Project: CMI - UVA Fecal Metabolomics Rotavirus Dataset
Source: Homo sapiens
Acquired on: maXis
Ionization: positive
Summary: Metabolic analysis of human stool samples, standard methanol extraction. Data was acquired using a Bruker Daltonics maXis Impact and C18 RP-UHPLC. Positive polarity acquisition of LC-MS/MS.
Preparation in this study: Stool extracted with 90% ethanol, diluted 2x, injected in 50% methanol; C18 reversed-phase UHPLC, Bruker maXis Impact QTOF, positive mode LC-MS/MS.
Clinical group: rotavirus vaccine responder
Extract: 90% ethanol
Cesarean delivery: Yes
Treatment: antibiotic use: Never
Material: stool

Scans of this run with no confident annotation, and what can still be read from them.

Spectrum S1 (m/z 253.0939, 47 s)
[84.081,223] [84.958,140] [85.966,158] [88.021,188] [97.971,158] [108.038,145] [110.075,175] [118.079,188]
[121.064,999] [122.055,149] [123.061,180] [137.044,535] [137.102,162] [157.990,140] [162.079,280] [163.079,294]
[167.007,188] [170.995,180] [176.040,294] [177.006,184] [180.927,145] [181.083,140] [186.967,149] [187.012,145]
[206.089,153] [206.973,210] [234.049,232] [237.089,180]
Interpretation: Composition C10H13N4O4+; not identified further. A better scan would help confirm this.

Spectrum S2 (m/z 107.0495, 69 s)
[77.036,153] [79.054,970][C6H7+] [80.057,178] [81.035,133] [88.929,191] [105.035,216] [107.050,999][precursor]
Interpretation: Composition C7H7O+; not identified further. A better scan would help confirm this. Estimated probability 0.98.

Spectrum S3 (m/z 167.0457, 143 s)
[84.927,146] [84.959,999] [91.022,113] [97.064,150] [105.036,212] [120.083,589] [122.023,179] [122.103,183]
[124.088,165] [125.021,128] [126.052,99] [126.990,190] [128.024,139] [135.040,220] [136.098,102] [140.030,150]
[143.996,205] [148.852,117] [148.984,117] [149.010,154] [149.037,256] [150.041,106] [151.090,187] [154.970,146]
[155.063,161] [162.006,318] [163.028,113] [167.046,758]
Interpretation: Tentative composition C7H7N2O3+. This spectrum alone may not be enough to confirm it. Much of the strong signal is not assigned to this ion.

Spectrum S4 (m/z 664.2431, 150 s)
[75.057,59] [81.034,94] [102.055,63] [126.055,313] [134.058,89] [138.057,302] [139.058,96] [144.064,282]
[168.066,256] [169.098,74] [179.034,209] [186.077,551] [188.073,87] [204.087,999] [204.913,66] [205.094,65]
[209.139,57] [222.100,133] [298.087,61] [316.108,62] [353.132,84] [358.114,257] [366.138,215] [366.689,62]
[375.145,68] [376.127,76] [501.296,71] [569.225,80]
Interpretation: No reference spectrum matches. No formula scored well. Low-mass fragments fit 169.098 C8H13N2O2+, 126.055 C6H8NO2+, 102.055 C4H8NO2+, 81.034 C5H5O+.

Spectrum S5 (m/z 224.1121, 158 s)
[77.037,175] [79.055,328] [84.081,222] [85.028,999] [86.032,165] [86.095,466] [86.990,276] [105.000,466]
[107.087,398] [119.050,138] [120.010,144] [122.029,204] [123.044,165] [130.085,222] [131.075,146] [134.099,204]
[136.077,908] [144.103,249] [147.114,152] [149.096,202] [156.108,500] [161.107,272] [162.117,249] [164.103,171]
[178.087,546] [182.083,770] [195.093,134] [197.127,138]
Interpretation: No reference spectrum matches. No formula scored well. Low-mass fragments fit 147.114 C6H15N2O2+, 84.081 C5H10N+. Often a marker: 84.081 (lysine or pipecolate immonium); isomers are possible.

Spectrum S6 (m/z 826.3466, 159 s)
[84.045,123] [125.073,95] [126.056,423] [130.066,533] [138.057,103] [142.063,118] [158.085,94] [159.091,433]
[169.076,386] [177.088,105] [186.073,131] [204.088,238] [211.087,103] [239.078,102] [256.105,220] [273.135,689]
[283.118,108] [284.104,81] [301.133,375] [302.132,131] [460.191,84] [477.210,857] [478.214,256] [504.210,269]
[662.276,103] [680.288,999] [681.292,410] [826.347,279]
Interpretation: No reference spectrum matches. No formula scored well. Losses from the precursor: C6H10O4 to 680.288. Low-mass fragments fit 130.066 C9H8N+, 84.045 C4H6NO+. Often a marker: 130.066 (indole methylene); isomers are possible.

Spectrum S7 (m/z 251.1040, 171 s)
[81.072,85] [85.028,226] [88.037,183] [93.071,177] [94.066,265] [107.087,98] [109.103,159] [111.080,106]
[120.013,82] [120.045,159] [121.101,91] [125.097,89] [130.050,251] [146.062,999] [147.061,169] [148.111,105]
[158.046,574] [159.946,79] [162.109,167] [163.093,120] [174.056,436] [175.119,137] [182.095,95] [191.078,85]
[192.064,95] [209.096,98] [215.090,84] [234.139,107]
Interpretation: Composition C12H15N2O4+; not identified further.

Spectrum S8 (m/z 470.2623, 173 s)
[84.045,302][C4H6NO+] [86.094,212] [101.070,599] [107.086,107][C8H11+] [110.071,114][C5H8N3+] [132.105,203] [151.039,227][C8H7O3+] [181.053,130][C12H7NO+•]
[183.114,392][C9H15N2O2+] [193.049,136] [197.130,227][C10H17N2O2+] [207.114,100][C11H15N2O2+] [211.109,299][C10H15N2O3+] [215.139,180][C10H19N2O3+] [228.137,146] [229.154,114]
[231.170,106] [242.150,418][C11H20N3O3+] [243.136,389][C11H19N2O4+] [251.086,117] [260.159,203] [267.155,121] [339.169,999] [340.175,180]
[341.171,130] [468.258,148] [468.302,171] [468.349,115]
Interpretation: Tentative composition C21H36N5O7+. Estimated probability 0.56.
